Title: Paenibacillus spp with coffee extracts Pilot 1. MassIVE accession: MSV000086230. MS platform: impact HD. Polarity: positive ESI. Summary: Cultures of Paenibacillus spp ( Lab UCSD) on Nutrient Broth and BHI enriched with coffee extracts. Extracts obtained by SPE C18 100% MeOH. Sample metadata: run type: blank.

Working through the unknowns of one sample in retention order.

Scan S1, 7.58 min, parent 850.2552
73.008 (47)
149.017 (64)
167.031 (54)
223.043 (213)
224.045 (44)
225.023 (86) = C6H9O9+
239.077 (37)
266.983 (59) = C3H7O14+
281.036 (108) = C5H13O13+
284.995 (177) = C3H9O15+
285.994 (43)
286.991 (35)
297.068 (64)
299.047 (338)
300.048 (85)
301.047 (49)
341.005 (114)
342.008 (34)
343.004 (30)
355.059 (1000)
356.060 (357)
357.057 (211)
358.059 (39)
359.017 (365)
360.018 (120) = C9H12O15+•
361.016 (68)
371.091 (320) = C23H15O5+
372.092 (115)
373.083 (87)
415.029 (55) = C19H11O11+
429.081 (243) = C21H17O10+
430.082 (100)
431.080 (62) = C17H19O13+
445.113 (92) = C22H21O10+
446.115 (40)
447.108 (32)
Best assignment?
Ion formula probably C42H44NO18+. Another ion of the same compound would help confirm this. Confidence 0.85.

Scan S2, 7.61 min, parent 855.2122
73.008 (9)
149.017 (8)
223.044 (25) = C7H11O8+
224.045 (9)
225.025 (11)
266.983 (9) = C3H7O14+
281.035 (13)
284.996 (27)
285.996 (14) = C10H6O10+•
286.993 (11)
297.068 (8)
299.048 (37)
300.049 (23) = C12H12O9+•
301.046 (16) = C17H10NaO4+
341.007 (14)
342.008 (10) = C9H10O14+•
343.005 (10) = C14H8NaO9+
355.059 (97)
356.060 (69)
357.057 (72) = C16H14NaO8+
358.058 (17)
359.017 (34)
360.019 (19)
361.017 (21) = C14H10NaO10+
371.091 (18) = C23H15O5+
372.091 (19)
373.089 (20) = C17H18NaO8+
374.085 (7)
429.082 (19) = C21H17O10+
430.083 (16)
431.080 (20)
432.079 (7)
445.113 (6) = C22H21O10+
446.113 (6)
447.111 (7) = C16H24NaO13+
855.212 (1000) = precursor
Which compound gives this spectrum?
Ion formula probably C42H40NaO18+. A better scan would help confirm this. Confidence 0.80.

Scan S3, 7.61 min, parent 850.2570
73.008 (33)
149.018 (49)
167.030 (58)
223.044 (217) = C7H11O8+
224.045 (40)
225.026 (72)
239.077 (42) = C8H15O8+
266.983 (61) = C3H7O14+
281.036 (113) = C5H13O13+
282.036 (26)
284.995 (195) = C6H7NO12+•
285.995 (50)
286.994 (32)
297.068 (69)
299.048 (346)
300.048 (109) = C12H12O9+•
301.046 (42)
341.007 (115)
342.008 (28)
343.002 (29)
355.060 (1000)
356.060 (396)
357.058 (211)
358.058 (41)
359.018 (339)
360.018 (123) = C12H10NO12+
361.016 (65)
371.091 (313) = C23H15O5+
372.092 (111)
373.083 (67)
415.031 (53) = C19H11O11+
429.082 (216) = C21H17O10+
430.082 (105)
431.079 (54)
445.114 (71) = C22H21O10+
446.114 (28)
What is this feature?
Ion formula probably C42H44NO18+. Another ion of the same compound would help confirm this. Confidence 0.84.

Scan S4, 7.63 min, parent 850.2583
73.008 (50)
149.018 (53)
167.031 (65)
223.044 (203) = C7H11O8+
224.044 (35)
225.025 (78) = C6H9O9+
239.077 (37)
266.984 (54) = C3H7O14+
281.037 (90)
282.037 (36)
284.996 (195) = C6H7NO12+•
285.997 (48)
286.994 (41)
297.068 (73)
299.049 (353)
300.050 (98) = C15H10NO6+
301.045 (49)
341.007 (118)
342.009 (40)
355.060 (1000)
356.061 (343)
357.059 (206) = C18H13O8+
358.057 (26)
359.019 (335)
360.019 (130) = C12H10NO12+
361.017 (62)
371.092 (289) = C23H15O5+
372.093 (122)
373.084 (67)
415.030 (43) = C19H11O11+
429.083 (219) = C21H17O10+
430.085 (109)
431.079 (55)
445.113 (85) = C22H21O10+
446.115 (42) = C14H24NO15+
503.105 (27)
What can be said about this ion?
Ion formula probably C42H44NO18+. Another ion of the same compound would help confirm this. Confidence 0.85.

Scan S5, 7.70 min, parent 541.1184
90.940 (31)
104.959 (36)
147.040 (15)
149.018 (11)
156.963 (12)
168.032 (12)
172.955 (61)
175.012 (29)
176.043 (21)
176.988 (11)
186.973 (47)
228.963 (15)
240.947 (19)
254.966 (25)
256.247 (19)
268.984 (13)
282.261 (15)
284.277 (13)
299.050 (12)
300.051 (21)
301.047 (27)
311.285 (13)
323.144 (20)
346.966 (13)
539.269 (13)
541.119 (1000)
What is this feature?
Reads as inorganic or metal-containing ion. A better scan would help confirm this. Confidence 0.78.

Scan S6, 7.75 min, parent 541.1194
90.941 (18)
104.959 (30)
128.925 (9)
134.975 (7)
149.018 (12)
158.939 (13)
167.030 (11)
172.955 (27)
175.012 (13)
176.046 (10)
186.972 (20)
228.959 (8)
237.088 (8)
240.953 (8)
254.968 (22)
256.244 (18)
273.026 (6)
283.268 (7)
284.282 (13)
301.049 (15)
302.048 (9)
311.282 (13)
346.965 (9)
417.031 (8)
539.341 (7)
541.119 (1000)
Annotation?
Reads as inorganic or metal-containing ion. A better scan would help confirm this. Confidence 0.78.

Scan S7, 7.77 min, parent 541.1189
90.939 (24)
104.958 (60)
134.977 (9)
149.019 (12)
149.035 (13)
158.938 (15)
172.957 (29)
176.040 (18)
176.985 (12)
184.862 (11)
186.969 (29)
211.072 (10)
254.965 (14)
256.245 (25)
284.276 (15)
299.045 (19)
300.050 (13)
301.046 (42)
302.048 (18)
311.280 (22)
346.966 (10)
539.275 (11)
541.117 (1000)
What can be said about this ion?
Reads as inorganic or metal-containing ion. A better scan would help confirm this. Confidence 0.78.

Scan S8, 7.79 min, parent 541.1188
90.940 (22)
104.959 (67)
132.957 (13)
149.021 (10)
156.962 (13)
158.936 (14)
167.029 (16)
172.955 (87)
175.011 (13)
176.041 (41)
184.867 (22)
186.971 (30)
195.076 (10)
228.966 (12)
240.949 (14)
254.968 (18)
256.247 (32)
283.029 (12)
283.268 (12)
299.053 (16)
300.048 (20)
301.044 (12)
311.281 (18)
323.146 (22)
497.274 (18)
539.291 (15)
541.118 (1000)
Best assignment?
Reads as inorganic or metal-containing ion. Confidence 0.80.
